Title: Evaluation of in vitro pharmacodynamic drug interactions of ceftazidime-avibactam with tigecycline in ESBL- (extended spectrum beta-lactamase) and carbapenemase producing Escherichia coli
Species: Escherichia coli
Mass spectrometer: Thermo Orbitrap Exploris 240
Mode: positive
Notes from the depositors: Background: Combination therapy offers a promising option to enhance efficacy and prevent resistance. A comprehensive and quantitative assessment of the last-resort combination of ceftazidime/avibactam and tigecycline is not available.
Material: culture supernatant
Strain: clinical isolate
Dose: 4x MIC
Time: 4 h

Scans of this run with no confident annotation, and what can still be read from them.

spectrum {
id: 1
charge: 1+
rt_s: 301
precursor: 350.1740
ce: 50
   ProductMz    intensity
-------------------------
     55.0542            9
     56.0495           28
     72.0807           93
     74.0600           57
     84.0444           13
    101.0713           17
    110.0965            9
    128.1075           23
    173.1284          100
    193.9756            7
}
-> Low-mass fragments fit 173.1284 C8H17N2O2+, 110.0965 C7H12N+, 101.0713 C4H9N2O+, 84.0444 C4H6NO+, 74.0600 C3H8NO+, 72.0807 C4H10N+, 56.0495 C3H6N+, 55.0542 C4H7+. No formula scored well. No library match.

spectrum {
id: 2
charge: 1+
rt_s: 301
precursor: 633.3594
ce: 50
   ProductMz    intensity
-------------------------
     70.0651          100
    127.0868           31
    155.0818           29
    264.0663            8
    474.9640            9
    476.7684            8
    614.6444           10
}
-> Likely formula C31H48N6O8 ([M+H]+, ion C31H49N6O8+). Class: Polypeptides. (p = 0.88).
Peak assignments: 70.0651: C4H8N+; 127.0868: C6H11N2O+; 155.0818: C7H11N2O2+

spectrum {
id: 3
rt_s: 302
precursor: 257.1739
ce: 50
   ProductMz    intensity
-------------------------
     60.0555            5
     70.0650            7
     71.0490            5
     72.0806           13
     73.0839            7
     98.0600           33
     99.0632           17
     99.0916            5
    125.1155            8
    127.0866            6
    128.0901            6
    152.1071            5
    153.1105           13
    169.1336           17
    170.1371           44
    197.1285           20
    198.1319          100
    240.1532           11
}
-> Low-mass fragments fit 72.0806 C4H10N+, 71.0490 C4H7O+, 70.0650 C4H8N+. No formula scored well. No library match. The spectrum may be mixed.

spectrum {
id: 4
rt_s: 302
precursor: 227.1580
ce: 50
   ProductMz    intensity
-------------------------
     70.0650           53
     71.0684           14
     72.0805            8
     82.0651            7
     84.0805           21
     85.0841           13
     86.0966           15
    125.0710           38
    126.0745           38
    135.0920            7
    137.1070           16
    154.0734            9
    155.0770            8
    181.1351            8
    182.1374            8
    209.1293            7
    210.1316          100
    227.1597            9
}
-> Composition C11H20N3O2+; not identified further. What was isolated is the M+1 isotope of that ion.

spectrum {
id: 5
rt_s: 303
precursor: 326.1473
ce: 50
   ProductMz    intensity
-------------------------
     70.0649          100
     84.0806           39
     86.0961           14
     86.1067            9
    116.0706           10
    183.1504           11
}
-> Likely formula C13H25N3O4 ([M+K]+, ion C13H25KN3O4+). Another ion of the same compound would help confirm this. (p = 0.85).
Peak assignments: 70.0649: C4H8N+; 84.0806: C5H10N+; 86.0961: C5H12N+; 116.0706: C5H10NO2+

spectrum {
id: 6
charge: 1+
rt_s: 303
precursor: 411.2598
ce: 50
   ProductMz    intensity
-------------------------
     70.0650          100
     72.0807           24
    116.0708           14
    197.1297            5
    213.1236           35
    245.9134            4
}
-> [M+H]+ of C20H34N4O5; a weak lead is CC(C)C(N)C(=O)NC(C(=O)N1CCCC1C(=O)N1CCCC1C(=O)O)C(C)C or something close to it. Class: Polypeptides. (p = 0.53).
Peak assignments: 70.0650: C4H8N+; 72.0807: C4H10N+; 116.0708: C5H10NO2+; 213.1236: C10H17N2O3+
Structure candidates for C20H34N4O5 [M+H]+, most likely first: CC(C)C(N)C(=O)NC(C(=O)N1CCCC1C(=O)N1CCCC1C(=O)O)C(C)C 49%; something else 51%

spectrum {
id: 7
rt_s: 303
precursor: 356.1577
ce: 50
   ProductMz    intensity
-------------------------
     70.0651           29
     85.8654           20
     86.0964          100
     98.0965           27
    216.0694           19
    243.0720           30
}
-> [M+Na]+ of C17H23N3O4; a weak lead is Pro-Phe-Ala, CC(NC(=O)C(Cc1ccccc1)NC(=O)C1CCCN1)C(=O)O or something close to it. Another ion of the same compound would help confirm this. (p = 0.63).
Peak assignments: 70.0651: C4H8N+; 86.0964: C5H12N+; 98.0965: C6H12N+

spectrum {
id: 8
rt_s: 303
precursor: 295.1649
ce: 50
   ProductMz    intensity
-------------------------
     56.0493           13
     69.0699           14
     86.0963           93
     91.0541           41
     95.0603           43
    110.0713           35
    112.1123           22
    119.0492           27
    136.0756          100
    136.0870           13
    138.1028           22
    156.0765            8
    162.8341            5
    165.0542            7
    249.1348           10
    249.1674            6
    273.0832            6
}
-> [M+H]+ of C15H22N2O4; a weak lead is H-Tyr-Ile-OH, CCC(C)C(NC(=O)C(N)Cc1ccc(O)cc1)C(=O)O or something close to it. Class: Carboxylic acids and derivatives. (p = 0.61).
Peak assignments: 56.0493: C3H6N+; 69.0699: C5H9+; 86.0963: C5H12N+; 91.0541: C7H7+; 95.0603: C5H7N2+; 112.1123: C7H14N+; 119.0492: C8H7O+; 136.0756: C8H10NO+; 165.0542: C9H9O3+; 249.1348: C14H19NO3+•
Structure candidates for C15H22N2O4 [M+H]+, most likely first: H-Tyr-Ile-OH, CCC(C)C(NC(=O)C(N)Cc1ccc(O)cc1)C(=O)O 25%; H-Tyr-Leu-OH, CC(C)CC(NC(=O)C(N)Cc1ccc(O)cc1)C(=O)O 7%; something else 68%

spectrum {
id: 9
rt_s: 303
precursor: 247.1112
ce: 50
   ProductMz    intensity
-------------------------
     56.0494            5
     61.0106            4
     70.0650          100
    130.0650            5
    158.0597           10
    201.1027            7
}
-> [M+H]+ of C10H18N2O3S; probably Methionylproline, CSCCC(N)C(=O)N1CCCC1C(=O)O or a near isomer. Class: Carboxylic acids and derivatives. (p = 0.72).
Peak assignments: 56.0494: C3H6N+; 61.0106: C2H5S+; 70.0650: C4H8N+; 130.0650: C9H8N+
Structure candidates for C10H18N2O3S [M+H]+, most likely first: Methionylproline, CSCCC(N)C(=O)N1CCCC1C(=O)O 72%; Prolyl-Methionine, CSCCC(NC(=O)C1CCCN1)C(=O)O 4%; something else 24%

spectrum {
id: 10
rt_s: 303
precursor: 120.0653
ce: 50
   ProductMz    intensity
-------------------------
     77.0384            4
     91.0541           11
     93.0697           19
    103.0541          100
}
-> Composition C4H10NO3+; not identified further. The spectrum may be mixed.

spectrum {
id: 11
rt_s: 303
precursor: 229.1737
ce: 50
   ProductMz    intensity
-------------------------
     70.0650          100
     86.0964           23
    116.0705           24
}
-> Composition C11H22N3O2+; not identified further. What was isolated is the M+1 isotope of that ion. (p = 0.97) The spectrum may be mixed.

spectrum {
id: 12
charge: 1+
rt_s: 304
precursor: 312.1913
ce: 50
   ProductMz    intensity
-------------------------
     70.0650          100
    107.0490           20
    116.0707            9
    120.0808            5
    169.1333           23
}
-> [M+H]+ of C15H25N3O4; a weak lead is Pro-Val-Pro, CC(C)C(NC(=O)C1CCCN1)C(=O)N1CCCC1C(=O)O or something close to it. Class: Carboxylic acids and derivatives. (p = 0.63).
Peak assignments: 70.0650: C4H8N+; 107.0490: C7H7O+; 116.0707: C5H10NO2+; 120.0808: C8H10N+; 169.1333: C9H17N2O+
Structure candidates for C15H25N3O4 [M+H]+, most likely first: Pro-Val-Pro, CC(C)C(NC(=O)C1CCCN1)C(=O)N1CCCC1C(=O)O 63%; Val-pro-pro, CC(C)C(N)C(=O)N1CCCC1C(=O)N1CCCC1C(=O)O 6%; something else 31%

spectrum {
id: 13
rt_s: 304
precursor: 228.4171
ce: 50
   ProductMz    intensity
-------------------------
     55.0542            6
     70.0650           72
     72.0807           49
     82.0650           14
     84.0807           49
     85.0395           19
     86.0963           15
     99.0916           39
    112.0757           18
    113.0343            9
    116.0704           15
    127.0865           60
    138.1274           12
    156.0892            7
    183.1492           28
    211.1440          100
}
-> No formula scored well. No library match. The spectrum may be mixed.

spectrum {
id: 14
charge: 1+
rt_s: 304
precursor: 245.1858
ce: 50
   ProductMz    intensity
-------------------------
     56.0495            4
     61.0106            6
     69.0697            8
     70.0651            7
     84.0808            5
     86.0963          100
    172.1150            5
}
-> [M+H]+ of C12H24N2O3; a weak lead is H-Leu-Ile-OH, CCC(C)C(NC(=O)C(N)CC(C)C)C(=O)O or something close to it. Class: Carboxylic acids and derivatives. (p = 0.56).
Peak assignments: 56.0495: C3H6N+; 69.0697: C5H9+; 70.0651: C4H8N+; 84.0808: C5H10N+; 86.0963: C5H12N+

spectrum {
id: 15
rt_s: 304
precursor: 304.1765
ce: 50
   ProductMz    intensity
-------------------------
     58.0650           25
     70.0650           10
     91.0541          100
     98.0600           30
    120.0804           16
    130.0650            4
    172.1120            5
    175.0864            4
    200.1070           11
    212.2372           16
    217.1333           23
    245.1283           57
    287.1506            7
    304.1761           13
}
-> [M+H]+ of C15H21N5O2; probably N=C(N)NCCCC1NC(=O)C(Cc2ccccc2)NC1=O or a near isomer. Class: Carboxylic acids and derivatives. (p = 0.77).
Peak assignments: 58.0650: C3H8N+; 70.0650: C4H8N+; 91.0541: C7H7+; 98.0600: C5H8NO+; 120.0804: C8H10N+; 130.0650: C9H8N+; 172.1120: C12H14N+; 175.0864: C10H11N2O+; 200.1070: C13H14NO+; 217.1333: C13H17N2O+; 245.1283: C14H17N2O2+; 287.1506: C15H19N4O2+; 304.1761: C15H22N5O2+ precursor
Structure candidates for C15H21N5O2 [M+H]+, most likely first: N=C(N)NCCCC1NC(=O)C(Cc2ccccc2)NC1=O 77%; something else 23%

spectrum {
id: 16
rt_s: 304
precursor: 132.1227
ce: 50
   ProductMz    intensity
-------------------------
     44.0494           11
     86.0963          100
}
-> No formula scored well. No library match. The spectrum may be mixed.

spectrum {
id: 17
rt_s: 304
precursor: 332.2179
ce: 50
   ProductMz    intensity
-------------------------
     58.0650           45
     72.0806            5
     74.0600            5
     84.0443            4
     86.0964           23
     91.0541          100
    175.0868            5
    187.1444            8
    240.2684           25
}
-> Likely formula C15H29N3O5 ([M+H]+, ion C15H30N3O5+). A better scan would help confirm this. (p = 0.92).
Peak assignments: 58.0650: C3H8N+; 72.0806: C4H10N+; 74.0600: C3H8NO+; 84.0443: C4H6NO+; 86.0964: C5H12N+; 91.0541: C7H7+; 175.0868: C10H11N2O+; 187.1444: C9H19N2O2+
Structure candidates for C15H29N3O5 [M+H]+, most likely first: Ile-Thr-Val, CCC(C)C(N)C(=O)NC(C(=O)NC(C(=O)O)C(C)C)C(C)O 45%; Leu-Thr-Val, CC(C)CC(N)C(=O)NC(C(=O)NC(C(=O)O)C(C)C)C(C)O 7%; something else 48%

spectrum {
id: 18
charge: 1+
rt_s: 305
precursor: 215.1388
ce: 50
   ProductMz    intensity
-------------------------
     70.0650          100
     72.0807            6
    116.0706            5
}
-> [M+H]+ of C10H18N2O3; probably H-Pro-Val-OH, CC(C)C(NC(=O)C1CCCN1)C(=O)O or a near isomer. Class: Carboxylic acids and derivatives. (p = 0.78).
Peak assignments: 70.0650: C4H8N+; 72.0807: C4H10N+; 116.0706: C5H10NO2+
Structure candidates for C10H18N2O3 [M+H]+, most likely first: H-Pro-Val-OH, CC(C)C(NC(=O)C1CCCN1)C(=O)O 78%; something else 22%

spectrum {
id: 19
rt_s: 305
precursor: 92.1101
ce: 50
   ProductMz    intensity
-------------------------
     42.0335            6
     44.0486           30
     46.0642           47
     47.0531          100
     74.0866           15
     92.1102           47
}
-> Losses from the precursor: C2H7N to 47.0531. No formula scored well. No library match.

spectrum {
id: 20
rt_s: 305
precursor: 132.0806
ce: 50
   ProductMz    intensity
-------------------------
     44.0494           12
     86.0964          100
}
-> Ion formula probably C9H10N+. Much of the strong signal is not assigned to this ion. The spectrum may be mixed.

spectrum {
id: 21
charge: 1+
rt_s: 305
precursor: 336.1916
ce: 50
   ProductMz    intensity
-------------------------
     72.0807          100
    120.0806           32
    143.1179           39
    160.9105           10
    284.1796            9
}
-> Likely formula C17H25N3O4 ([M+H]+, ion C17H26N3O4+). Class: Polypeptides. (p = 0.99).
Peak assignments: 72.0807: C4H10N+; 120.0806: C8H10N+; 143.1179: C7H15N2O+
Structure candidates for C17H25N3O4 [M+H]+, most likely first: Ala-Val-Phe, CC(N)C(=O)NC(C(=O)NC(Cc1ccccc1)C(=O)O)C(C)C 24%; Val-Ala-Phe, CC(NC(=O)C(N)C(C)C)C(=O)NC(Cc1ccccc1)C(=O)O 22%; something else 54%

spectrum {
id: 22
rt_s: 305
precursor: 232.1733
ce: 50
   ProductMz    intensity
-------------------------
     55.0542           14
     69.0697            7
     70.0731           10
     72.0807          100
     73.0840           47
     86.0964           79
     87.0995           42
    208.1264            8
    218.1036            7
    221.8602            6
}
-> [M+H]+ of C11H22N2O3; a weak lead is ValylIsoleucine, CCC(C)C(NC(=O)C(N)C(C)C)C(=O)O or something close to it. Class: Carboxylic acids and derivatives. What was isolated is the M+1 isotope of that ion. (p = 0.51)

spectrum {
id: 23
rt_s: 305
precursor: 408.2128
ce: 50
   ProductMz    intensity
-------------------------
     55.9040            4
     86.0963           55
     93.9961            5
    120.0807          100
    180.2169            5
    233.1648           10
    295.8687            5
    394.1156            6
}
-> Low-mass fragments fit 120.0807 C8H10N+, 86.0963 C5H12N+. No formula scored well. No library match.

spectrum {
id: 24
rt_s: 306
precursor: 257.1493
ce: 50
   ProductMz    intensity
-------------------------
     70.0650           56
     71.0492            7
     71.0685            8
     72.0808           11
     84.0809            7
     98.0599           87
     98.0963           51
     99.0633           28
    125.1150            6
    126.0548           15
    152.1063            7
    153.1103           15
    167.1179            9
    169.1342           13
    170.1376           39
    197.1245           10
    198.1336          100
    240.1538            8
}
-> Composition C12H21N2O4+; not identified further. Class: Carboxylic acids and derivatives. (p = 0.90) The spectrum may be mixed.
Peak assignments: 70.0650: C4H8N+; 71.0492: C4H7O+; 72.0808: C4H10N+; 84.0809: C5H10N+; 98.0599: C5H8NO+; 98.0963: C6H12N+; 126.0548: C6H8NO2+; 152.1063: C9H14NO+; 167.1179: C9H15N2O+; 169.1342: C9H17N2O+
Structure candidates for C12H20N2O4 [M+H]+, most likely first: CCC(C)C(NC(=O)C1CCCN1C=O)C(=O)O (in silico) 6%; CC(C)CC(NC(=O)C1CCCN1C=O)C(=O)O (in silico) 4%; something else 90%

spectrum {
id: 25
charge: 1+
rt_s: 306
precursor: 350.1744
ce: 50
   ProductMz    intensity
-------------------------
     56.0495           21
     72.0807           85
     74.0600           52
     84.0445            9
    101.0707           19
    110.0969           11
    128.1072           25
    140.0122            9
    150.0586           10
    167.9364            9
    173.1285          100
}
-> [M+H]+ of C14H27N3O5S; a weak lead is Thr-Val-Met, CSCCC(NC(=O)C(NC(=O)C(N)C(C)O)C(C)C)C(=O)O or something close to it. Class: Carboxylic acids and derivatives. (p = 0.67).
Peak assignments: 56.0495: C3H6N+; 72.0807: C4H10N+; 74.0600: C3H8NO+; 84.0445: C4H6NO+; 101.0707: C4H9N2O+; 110.0969: C7H12N+; 128.1072: C7H14NO+; 150.0586: C5H12NO2S+; 173.1285: C8H17N2O2+
Structure candidates for C14H27N3O5S [M+H]+, most likely first: Thr-Val-Met, CSCCC(NC(=O)C(NC(=O)C(N)C(C)O)C(C)C)C(=O)O 67%; Val-Thr-Met, CSCCC(NC(=O)C(NC(=O)C(N)C(C)C)C(C)O)C(=O)O 5%; something else 28%
